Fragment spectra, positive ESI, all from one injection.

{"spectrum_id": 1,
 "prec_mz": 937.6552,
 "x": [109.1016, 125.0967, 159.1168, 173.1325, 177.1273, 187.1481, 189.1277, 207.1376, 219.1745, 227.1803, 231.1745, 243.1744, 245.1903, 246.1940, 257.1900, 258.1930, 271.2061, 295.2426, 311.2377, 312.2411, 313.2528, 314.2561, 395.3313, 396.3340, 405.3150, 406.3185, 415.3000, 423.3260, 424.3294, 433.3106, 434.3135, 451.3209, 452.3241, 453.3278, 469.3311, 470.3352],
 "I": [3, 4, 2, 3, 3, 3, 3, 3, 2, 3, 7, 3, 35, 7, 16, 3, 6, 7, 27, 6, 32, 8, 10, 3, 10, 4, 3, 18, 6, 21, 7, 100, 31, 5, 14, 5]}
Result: Tentative composition C60H89O8+. (p = 0.69). RT = 476 s.
Fragment ions: 125.0967 C8H13O+; 231.1745 C16H23O+; 245.1903 C17H25O+; 257.1900 C18H25O+; 271.2061 C19H27O+; 295.2426 C22H31+; 311.2377 C22H31O+; 313.2528 C22H33O+; 395.3313 C28H43O+; 405.3150 C29H41O+; 423.3260 C29H43O2+; 433.3106 C30H41O2+; 451.3209 C30H43O3+; 469.3311 C30H45O4+

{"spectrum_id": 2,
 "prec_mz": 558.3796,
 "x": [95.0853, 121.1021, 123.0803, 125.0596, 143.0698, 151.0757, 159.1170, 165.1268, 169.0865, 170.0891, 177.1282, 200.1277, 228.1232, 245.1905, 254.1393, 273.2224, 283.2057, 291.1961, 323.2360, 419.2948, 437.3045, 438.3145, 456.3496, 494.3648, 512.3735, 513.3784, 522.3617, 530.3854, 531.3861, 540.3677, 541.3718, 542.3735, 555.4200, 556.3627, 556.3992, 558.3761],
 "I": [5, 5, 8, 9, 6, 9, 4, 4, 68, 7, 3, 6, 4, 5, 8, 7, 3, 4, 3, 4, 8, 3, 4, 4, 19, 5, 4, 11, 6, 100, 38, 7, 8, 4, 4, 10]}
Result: Tentative composition C33H52NO6+. (p = 0.70). RT = 409 s.
Fragment ions: 95.0853 C7H11+; 121.1021 C9H13+; 123.0803 C8H11O+; 125.0596 C7H9O2+; 143.0698 C7H11O3+; 151.0757 C9H11O2+; 159.1170 C12H15+; 165.1268 C11H17O+; 169.0865 C9H13O3+; 200.1277 C10H18NO3+; 245.1905 C17H25O+; 254.1393 C13H20NO4+; 273.2224 C19H29O+; 291.1961 C18H27O3+; 437.3045 C29H41O3+; 494.3648 C32H48NO3+ (CH2O2 + H2O lost); 512.3735 C32H50NO4+ (CH2O2 lost); 530.3854 C32H52NO5+ (CO lost); 540.3677 C33H50NO5+ (H2O lost); 558.3761 C33H52NO6+ precursor

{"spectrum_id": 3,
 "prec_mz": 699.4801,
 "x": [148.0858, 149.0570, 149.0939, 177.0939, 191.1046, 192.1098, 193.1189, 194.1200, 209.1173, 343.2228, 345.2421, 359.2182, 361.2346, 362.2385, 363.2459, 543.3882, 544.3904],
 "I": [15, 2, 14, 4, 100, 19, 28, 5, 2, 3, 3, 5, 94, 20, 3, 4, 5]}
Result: Tentative composition C40H68NaO8+. (p = 0.76). RT = 408 s.
Fragment ions: 149.0939 C8H14NaO+; 191.1046 C10H16NaO2+; 359.2182 C20H32NaO4+; 361.2346 C20H34NaO4+

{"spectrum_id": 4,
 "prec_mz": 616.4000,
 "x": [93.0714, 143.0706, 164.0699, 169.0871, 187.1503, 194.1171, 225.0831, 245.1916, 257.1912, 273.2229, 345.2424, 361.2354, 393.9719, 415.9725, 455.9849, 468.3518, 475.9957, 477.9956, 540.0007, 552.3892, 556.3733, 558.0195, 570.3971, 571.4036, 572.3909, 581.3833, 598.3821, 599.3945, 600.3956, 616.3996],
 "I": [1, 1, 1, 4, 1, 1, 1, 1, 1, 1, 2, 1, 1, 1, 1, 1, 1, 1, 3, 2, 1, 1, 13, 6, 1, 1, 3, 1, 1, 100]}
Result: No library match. Formula: undetermined. Neutral losses: CH2O2 to 570.3971. Fragments with one fitting formula: 143.0706 C7H11O3+. RT = 408 s

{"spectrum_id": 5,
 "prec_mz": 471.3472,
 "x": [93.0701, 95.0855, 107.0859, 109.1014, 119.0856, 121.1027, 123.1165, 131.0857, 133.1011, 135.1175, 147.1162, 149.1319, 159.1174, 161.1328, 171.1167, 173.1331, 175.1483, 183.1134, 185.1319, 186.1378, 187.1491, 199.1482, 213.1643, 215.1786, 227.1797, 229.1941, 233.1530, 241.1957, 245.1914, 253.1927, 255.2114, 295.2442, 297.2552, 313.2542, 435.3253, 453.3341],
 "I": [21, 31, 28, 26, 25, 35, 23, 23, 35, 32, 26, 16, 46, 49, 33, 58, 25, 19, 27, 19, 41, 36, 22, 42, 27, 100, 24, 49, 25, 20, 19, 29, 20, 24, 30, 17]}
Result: Ion C30H47O4+, likely [M+H]+ of C30H46O4; structure open. (p = 0.74). RT = 461 s.
Fragment ions: 93.0701 C7H9+; 95.0855 C7H11+; 107.0859 C8H11+; 109.1014 C8H13+; 119.0856 C9H11+; 123.1165 C9H15+; 131.0857 C10H11+; 133.1011 C10H13+; 135.1175 C10H15+; 147.1162 C11H15+; 149.1319 C11H17+; 159.1174 C12H15+; 161.1328 C12H17+; 171.1167 C13H15+; 173.1331 C13H17+; 175.1483 C13H19+; 185.1319 C14H17+; 187.1491 C14H19+; 199.1482 C15H19+; 213.1643 C16H21+; 227.1797 C17H23+; 233.1530 C15H21O2+; 241.1957 C18H25+; 245.1914 C17H25O+; 255.2114 C19H27+; 313.2542 C22H33O+; 435.3253 C30H43O2+ (2 H2O lost)

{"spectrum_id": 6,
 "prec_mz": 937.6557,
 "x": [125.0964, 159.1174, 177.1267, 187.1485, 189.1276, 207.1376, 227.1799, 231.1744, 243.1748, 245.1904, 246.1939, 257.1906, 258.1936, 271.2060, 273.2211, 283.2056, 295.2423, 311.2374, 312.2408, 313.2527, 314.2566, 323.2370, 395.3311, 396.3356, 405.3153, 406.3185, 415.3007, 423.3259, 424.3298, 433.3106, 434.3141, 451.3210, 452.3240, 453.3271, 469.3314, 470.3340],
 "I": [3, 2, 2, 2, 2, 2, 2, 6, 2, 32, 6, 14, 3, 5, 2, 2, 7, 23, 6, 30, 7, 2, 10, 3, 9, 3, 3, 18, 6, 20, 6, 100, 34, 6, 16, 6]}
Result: Tentative composition C60H89O8+. (p = 0.69). RT = 475 s.
Fragment ions: 231.1744 C16H23O+; 245.1904 C17H25O+; 257.1906 C18H25O+; 271.2060 C19H27O+; 295.2423 C22H31+; 311.2374 C22H31O+; 313.2527 C22H33O+; 395.3311 C28H43O+; 405.3153 C29H41O+; 423.3259 C29H43O2+; 433.3106 C30H41O2+; 451.3210 C30H43O3+; 469.3314 C30H45O4+

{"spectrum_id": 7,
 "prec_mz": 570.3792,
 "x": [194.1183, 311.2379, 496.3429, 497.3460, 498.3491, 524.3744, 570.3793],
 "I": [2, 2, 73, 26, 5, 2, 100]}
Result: Tentative composition C34H52NO6+. (p = 0.53). RT = 424 s.
Fragment ions: 496.3429 C31H46NO4+ (C3H6O2 lost); 570.3793 C34H52NO6+ precursor

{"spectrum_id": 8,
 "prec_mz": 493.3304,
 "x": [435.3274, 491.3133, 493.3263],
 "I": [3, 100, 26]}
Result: Tentative composition C30H46NaO4+. This scan alone may not settle the call. RT = 473 s

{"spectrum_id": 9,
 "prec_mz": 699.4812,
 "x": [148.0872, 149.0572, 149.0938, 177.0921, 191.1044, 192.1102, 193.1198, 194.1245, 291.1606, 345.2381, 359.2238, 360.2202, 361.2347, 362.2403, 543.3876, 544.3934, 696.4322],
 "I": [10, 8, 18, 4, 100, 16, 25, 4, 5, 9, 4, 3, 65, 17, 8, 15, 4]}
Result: Tentative composition C40H68NaO8+. (p = 0.76). RT = 410 s.
Fragment ions: 149.0572 C7H10NaO2+; 149.0938 C8H14NaO+; 191.1044 C10H16NaO2+; 193.1198 C10H18NaO2+; 291.1606 C17H23O4+; 361.2347 C20H34NaO4+

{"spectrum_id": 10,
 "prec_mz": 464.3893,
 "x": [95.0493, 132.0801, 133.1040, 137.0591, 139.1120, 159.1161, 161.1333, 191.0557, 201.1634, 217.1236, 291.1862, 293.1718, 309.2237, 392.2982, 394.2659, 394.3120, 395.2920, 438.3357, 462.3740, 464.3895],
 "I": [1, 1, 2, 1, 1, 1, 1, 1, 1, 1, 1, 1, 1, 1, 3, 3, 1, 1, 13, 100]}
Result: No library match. Candidate ion formulas, none certain: C32H50NO+ (score 0.55, explains 40%). If right, neutral C32H49NO, [M+H]+. Assuming C32H50NO+: fragments: 394.3120 C27H40NO+, 201.1634 C15H21+, 161.1333 C12H17+, 159.1161 C12H15+, 139.1120 C9H15O+, 132.0801 C9H10N+, 95.0493 C6H7O+. RT = 402 s

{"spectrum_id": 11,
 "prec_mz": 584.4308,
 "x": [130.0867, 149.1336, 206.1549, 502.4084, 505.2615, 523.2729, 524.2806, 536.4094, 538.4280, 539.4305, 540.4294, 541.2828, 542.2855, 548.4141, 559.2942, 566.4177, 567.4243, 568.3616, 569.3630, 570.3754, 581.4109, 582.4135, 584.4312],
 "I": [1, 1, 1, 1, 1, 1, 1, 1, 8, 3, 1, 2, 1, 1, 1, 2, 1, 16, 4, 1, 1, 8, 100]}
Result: Tentative composition C36H58NO5+. RT = 419 s

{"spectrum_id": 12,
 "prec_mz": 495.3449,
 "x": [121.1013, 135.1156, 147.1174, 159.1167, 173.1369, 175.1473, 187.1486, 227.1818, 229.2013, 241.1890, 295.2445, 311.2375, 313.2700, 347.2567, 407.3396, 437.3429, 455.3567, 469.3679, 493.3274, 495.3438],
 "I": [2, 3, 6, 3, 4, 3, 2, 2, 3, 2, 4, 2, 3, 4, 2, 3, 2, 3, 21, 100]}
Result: Tentative composition C30H48NaO4+. RT = 437 s

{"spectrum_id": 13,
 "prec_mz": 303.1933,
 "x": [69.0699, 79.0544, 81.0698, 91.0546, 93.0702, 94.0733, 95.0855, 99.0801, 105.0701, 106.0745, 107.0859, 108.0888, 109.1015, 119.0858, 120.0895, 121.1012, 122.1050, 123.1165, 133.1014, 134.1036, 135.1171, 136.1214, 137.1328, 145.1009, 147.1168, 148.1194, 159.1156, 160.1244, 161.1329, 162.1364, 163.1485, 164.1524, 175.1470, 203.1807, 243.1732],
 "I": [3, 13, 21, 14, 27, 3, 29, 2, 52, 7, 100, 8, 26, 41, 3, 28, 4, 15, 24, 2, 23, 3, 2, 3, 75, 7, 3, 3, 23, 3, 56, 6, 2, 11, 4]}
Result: Tentative composition C17H28NaO3+. (p = 0.69). RT = 424 s.
Fragment ions: 79.0544 C6H7+; 81.0698 C6H9+; 91.0546 C7H7+; 93.0702 C7H9+; 95.0855 C7H11+; 105.0701 C8H9+; 107.0859 C8H11+; 109.1015 C8H13+; 119.0858 C9H11+; 121.1012 C9H13+; 123.1165 C9H15+; 133.1014 C10H13+; 135.1171 C10H15+; 147.1168 C11H15+; 161.1329 C12H17+; 163.1485 C12H19+; 203.1807 C15H23+

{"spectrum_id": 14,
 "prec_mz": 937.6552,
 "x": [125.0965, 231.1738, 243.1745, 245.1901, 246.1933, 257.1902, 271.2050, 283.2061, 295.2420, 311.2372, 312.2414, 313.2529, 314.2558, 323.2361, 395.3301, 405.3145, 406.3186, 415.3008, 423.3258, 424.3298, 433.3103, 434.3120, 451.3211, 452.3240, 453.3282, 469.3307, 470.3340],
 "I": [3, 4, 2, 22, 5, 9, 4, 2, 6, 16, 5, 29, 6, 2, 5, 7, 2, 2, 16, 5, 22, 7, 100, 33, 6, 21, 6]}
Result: Tentative composition C60H89O8+. (p = 0.69). RT = 481 s.
Fragment ions: 245.1901 C17H25O+; 257.1902 C18H25O+; 295.2420 C22H31+; 311.2372 C22H31O+; 313.2529 C22H33O+; 395.3301 C28H43O+; 405.3145 C29H41O+; 423.3258 C29H43O2+; 433.3103 C30H41O2+; 451.3211 C30H43O3+; 469.3307 C30H45O4+

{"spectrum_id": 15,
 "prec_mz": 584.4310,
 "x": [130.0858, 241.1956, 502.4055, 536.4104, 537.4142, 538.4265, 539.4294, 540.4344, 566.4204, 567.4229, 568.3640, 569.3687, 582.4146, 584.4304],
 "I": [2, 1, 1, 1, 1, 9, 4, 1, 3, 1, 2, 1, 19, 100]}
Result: Tentative composition C36H58NO5+. RT = 417 s

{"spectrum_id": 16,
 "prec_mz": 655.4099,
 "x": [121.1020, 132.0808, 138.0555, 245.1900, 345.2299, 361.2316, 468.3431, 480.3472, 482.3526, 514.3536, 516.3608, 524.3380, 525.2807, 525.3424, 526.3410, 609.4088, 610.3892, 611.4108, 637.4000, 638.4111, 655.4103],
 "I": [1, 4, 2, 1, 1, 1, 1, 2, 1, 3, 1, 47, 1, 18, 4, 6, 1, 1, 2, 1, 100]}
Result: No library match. Formula: undetermined. Fragments with one fitting formula: 138.0555 C7H8NO2+, 132.0808 C9H10N+. RT = 416 s

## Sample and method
Study organism: Acinonyx jubatus
MS platform: maXis
Method: C18 positive ESI maXis
Data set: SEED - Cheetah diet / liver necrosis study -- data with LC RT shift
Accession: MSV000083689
